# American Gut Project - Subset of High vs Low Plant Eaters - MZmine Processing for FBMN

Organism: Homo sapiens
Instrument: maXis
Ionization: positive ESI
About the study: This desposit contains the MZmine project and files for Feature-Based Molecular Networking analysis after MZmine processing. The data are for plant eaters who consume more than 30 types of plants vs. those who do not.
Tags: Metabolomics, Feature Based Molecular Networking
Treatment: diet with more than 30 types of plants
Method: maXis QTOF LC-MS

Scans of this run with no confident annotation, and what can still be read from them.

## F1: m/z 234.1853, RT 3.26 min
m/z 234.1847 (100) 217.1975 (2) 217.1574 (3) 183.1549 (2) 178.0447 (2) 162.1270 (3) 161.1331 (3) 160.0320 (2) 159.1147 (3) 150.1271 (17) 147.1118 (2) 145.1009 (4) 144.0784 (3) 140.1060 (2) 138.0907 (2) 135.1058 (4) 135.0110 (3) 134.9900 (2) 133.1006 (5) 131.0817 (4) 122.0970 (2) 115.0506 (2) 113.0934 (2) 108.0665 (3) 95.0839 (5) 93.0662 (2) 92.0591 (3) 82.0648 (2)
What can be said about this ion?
Mass differences fit NH3 to 217.1574. Assigned ions: 150.1271 C10H16N+, 133.1006 C10H13+. Ion formula C15H24NO+; adduct and structure open.

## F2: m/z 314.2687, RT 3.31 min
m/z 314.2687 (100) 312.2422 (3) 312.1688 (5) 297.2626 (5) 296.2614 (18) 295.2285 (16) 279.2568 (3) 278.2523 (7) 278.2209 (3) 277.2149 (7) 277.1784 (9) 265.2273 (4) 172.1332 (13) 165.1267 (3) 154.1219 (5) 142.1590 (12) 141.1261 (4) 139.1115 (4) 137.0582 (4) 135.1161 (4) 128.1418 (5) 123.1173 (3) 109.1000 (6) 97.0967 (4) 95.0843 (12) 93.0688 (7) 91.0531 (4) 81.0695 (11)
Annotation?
Fragment formulas: 172.1332 C9H18NO2+, 142.1590 C9H20N+. Ion formula C18H36NO3+; adduct and structure open.

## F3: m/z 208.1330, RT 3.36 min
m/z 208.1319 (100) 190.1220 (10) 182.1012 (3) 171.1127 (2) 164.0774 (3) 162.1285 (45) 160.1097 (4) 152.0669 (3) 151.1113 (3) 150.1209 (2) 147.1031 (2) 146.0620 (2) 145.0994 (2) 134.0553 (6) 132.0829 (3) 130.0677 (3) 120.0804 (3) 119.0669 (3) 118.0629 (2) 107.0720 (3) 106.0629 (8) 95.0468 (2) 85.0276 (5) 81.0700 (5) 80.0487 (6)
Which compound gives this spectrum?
Mass differences fit H2O to 190.1220. Peaks explained: 190.1220 C12H16NO+, 81.0700 C6H9+, 80.0487 C5H6N+. Ion formula C12H18NO2+; adduct and structure open.

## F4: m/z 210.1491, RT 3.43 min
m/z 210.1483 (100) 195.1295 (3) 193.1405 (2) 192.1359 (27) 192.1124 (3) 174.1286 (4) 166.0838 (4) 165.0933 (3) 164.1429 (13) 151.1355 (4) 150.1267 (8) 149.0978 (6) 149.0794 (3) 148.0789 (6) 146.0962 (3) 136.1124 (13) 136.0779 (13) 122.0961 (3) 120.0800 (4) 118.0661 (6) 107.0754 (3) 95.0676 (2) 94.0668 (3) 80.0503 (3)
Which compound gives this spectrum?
Mass differences fit 2 H2O to 174.1286, CH2O2 to 164.1429, C2H4O2 to 150.1267. Fragment formulas: 164.1429 C11H18N+, 136.1124 C9H14N+. C12H20NO2+; most likely C12H19NO2 as [M+H]+. No structure assigned.

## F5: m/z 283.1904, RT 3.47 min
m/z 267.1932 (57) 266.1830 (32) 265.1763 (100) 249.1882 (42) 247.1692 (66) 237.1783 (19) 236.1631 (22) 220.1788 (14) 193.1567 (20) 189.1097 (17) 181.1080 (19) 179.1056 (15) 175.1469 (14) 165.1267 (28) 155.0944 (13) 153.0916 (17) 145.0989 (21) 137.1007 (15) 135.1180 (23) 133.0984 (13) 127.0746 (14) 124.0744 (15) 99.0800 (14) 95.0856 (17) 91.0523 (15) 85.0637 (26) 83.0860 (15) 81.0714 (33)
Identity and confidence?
Mass differences fit 2 H2O to 247.1692. Fragment formulas: 247.1692 C16H23O2+, 165.1267 C11H17O+. Ion formula probably C16H27O4+.

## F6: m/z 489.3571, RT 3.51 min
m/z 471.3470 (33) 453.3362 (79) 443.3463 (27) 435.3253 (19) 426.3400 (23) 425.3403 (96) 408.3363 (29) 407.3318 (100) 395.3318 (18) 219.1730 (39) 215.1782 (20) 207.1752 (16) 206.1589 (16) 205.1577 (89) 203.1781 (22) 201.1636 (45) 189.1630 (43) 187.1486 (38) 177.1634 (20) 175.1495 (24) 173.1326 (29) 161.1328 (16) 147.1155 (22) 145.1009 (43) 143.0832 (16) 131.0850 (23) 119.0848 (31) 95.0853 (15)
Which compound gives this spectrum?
Mass differences fit H2O to 471.3470, 2 H2O to 453.3362, 3 H2O to 435.3253, CH2O2 + H2O to 425.3403. C30H49O5+; most likely C30H48O5 as [M+H]+. No structure assigned. Confidence 0.93.
Structure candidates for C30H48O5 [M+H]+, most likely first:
euscaphic acid, CC1CCC2(C(=O)O)CCC3(C)C(=CCC4C5(C)CC(O)C(O)C(C)(C)C5CCC43C)C2C1(C)O 0.08
bayogenin, CC1(C)CCC2(C(=O)O)CCC3(C)C(=CCC4C5(C)CC(O)C(O)C(C)(CO)C5CCC43C)C2C1 0.06
Asiatic Acid, CC1CCC2(C(=O)O)CCC3(C)C(=CCC4C5(C)CC(O)C(O)C(C)(CO)C5CCC43C)C2C1C 0.06
Madasiatic acid, CC1CCC2(C(=O)O)CCC3(C)C(=CCC4C5(C)CC(O)C(O)C(C)(C)C5C(O)CC43C)C2C1C 0.06
something else 0.74

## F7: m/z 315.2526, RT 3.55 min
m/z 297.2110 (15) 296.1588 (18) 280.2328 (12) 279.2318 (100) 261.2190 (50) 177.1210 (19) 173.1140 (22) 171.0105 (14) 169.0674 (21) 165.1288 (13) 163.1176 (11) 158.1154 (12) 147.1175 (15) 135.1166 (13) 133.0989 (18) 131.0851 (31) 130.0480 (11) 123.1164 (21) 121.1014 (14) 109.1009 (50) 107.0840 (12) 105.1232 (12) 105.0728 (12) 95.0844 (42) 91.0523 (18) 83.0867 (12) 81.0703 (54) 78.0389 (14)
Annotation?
Mass differences fit 2 H2O to 279.2318. Assigned ions: 279.2318 C18H31O2+, 81.0703 C6H9+. Ion formula C18H35O4+; adduct and structure open.

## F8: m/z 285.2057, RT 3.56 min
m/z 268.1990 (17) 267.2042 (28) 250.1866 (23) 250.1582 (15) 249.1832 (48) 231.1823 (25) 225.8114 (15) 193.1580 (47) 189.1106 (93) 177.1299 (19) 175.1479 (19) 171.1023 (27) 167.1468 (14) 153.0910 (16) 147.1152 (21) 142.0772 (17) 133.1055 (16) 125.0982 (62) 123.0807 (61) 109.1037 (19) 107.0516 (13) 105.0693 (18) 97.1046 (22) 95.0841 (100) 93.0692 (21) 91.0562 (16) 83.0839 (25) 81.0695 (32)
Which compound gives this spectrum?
Mass differences fit 2 H2O to 249.1832. Fragment formulas: 249.1832 C16H25O2+, 193.1580 C13H21O+, 123.0807 C8H11O+. Ion formula probably C16H29O4+.

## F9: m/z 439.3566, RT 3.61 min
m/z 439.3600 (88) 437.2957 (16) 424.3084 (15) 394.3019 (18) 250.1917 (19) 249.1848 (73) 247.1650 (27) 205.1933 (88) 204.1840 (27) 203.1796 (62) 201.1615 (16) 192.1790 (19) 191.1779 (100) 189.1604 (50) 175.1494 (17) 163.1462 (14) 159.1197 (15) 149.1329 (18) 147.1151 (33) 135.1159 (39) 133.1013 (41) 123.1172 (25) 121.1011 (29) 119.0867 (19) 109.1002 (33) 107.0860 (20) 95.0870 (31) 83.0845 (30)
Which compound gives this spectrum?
By mass alone: 149.1329 C11H17+, 135.1159 C10H15+, 133.1013 C10H13+, 123.1172 C9H15+, 121.1011 C9H13+, 109.1002 C8H13+.

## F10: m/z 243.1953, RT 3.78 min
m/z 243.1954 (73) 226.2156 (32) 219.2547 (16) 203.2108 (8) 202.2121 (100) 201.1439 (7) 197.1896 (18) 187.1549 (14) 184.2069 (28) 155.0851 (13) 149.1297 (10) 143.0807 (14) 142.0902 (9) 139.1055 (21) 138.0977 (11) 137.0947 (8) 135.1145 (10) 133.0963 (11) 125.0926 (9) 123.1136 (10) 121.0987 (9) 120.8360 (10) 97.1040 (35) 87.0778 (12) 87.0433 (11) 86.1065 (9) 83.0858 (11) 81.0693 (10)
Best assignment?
Mass differences fit CH2O2 to 197.1896. Ion formula probably C14H27O3+. The call may need more than this one scan. Some main peaks are unassigned, so the spectrum may be mixed.

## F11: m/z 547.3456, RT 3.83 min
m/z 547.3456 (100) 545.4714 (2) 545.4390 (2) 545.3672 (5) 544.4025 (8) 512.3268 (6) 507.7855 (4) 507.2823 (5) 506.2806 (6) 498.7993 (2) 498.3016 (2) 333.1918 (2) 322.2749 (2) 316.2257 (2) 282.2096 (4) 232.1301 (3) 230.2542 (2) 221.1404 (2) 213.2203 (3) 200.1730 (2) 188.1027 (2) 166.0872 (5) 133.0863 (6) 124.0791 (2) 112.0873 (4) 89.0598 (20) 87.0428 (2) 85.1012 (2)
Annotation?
By mass alone: 89.0598 C4H9O2+, 85.1012 C6H13+. Commonly read as 89.0598 (polyethylene glycol unit), though other structures fit.

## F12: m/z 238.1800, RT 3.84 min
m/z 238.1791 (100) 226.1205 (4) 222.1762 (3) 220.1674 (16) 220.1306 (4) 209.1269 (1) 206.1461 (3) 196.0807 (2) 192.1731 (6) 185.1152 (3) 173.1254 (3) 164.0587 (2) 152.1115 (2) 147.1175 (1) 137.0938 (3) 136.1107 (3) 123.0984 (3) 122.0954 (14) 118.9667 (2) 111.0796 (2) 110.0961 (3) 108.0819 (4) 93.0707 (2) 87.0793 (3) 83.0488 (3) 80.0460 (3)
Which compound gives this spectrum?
Mass differences fit CH2O2 to 192.1731. Assigned ions: 122.0954 C8H12N+, 110.0961 C7H12N+, 83.0488 C5H7O+. Ion formula C14H24NO2+; adduct and structure open.

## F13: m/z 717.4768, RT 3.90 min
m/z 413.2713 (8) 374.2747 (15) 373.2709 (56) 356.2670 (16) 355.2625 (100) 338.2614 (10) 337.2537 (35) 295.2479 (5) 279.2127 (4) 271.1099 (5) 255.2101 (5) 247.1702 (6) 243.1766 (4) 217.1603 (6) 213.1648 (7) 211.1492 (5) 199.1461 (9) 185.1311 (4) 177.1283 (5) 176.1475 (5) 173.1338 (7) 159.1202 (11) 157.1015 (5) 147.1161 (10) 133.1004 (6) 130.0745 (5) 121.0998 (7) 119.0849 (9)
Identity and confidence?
By mass alone: 147.1161 C11H15+, 133.1004 C10H13+, 119.0849 C9H11+.

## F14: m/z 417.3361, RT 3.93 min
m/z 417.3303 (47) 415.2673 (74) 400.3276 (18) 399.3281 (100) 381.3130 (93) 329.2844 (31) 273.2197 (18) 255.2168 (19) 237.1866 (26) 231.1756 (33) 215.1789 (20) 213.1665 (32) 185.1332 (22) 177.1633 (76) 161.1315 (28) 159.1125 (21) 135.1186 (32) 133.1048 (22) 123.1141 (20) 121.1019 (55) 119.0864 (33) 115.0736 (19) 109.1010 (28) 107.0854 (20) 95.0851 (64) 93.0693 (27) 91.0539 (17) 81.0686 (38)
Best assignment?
Mass differences fit 2 H2O to 381.3130. Fragment formulas: 381.3130 C27H41O+, 177.1633 C13H21+. Ion formula C27H45O3+; adduct and structure open.

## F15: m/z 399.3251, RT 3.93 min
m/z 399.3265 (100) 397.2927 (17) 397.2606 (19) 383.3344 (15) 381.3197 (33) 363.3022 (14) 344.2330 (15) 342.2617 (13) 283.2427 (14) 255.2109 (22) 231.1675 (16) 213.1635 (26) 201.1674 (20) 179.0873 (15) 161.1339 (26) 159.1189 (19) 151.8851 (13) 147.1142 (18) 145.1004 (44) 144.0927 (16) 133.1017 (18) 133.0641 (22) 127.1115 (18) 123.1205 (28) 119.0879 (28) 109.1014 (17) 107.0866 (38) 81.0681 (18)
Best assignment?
Mass differences fit 2 H2O to 363.3022. Fragment formulas: 213.1635 C16H21+, 145.1004 C11H13+. Ion formula probably C27H43O2+.

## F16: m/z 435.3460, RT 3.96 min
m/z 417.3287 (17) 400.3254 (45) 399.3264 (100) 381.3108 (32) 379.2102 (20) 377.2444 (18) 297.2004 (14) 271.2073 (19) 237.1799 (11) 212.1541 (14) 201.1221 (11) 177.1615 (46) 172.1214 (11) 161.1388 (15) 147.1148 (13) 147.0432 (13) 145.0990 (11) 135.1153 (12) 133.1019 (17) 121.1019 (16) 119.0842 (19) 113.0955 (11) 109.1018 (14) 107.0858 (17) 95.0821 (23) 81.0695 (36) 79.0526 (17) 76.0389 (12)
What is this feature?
Fragments: 399.3264 C27H43O2+, 109.1018 C8H13+, 107.0858 C8H11+, 81.0695 C6H9+. Ion formula C27H47O4+; adduct and structure open. Some main peaks are unassigned, so the spectrum may be mixed.

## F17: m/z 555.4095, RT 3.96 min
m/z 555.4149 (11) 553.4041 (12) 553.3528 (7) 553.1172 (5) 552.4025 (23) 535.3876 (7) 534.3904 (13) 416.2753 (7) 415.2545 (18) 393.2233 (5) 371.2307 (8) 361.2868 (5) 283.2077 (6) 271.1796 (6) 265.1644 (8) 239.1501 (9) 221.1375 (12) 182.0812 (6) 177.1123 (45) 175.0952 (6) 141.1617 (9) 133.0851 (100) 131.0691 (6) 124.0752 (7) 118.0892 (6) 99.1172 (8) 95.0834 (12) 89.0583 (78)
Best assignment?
Assigned ions: 177.1123 C8H17O4+, 133.0851 C6H13O3+. C28H59O10+; most likely C28H58O10 as [M+H]+. No structure assigned. Confidence 0.75.
Structure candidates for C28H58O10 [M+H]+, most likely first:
OCCOCCOCCOCCOCCCCCCCCCCCCOCCOCCOCCOCCO 0.09
CCCCCCCCCCOCCOCCOCCOCCOCCOCCOCCOCCOCCO 0.08
something else 0.83

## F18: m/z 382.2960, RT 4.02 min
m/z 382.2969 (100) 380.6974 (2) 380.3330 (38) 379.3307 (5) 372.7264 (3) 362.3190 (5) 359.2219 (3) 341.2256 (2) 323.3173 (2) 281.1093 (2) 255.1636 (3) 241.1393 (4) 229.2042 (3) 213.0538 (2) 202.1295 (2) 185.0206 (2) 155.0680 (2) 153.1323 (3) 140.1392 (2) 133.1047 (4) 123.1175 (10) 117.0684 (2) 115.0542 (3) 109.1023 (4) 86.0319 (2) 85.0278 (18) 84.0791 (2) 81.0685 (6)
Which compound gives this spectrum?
By mass alone: 115.0542 C9H7+, 85.0278 C4H5O2+.

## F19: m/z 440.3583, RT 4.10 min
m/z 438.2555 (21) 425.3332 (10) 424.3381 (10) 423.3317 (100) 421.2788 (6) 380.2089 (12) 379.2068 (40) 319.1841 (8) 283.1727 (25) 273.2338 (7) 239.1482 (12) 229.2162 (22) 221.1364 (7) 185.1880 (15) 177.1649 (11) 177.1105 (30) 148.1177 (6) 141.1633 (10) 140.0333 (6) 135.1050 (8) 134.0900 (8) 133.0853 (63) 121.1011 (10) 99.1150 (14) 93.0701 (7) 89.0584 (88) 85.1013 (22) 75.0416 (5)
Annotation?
Mass differences fit NH3 to 423.3317. Ion formula probably C22H50NO7+. The call may need more than this one scan.
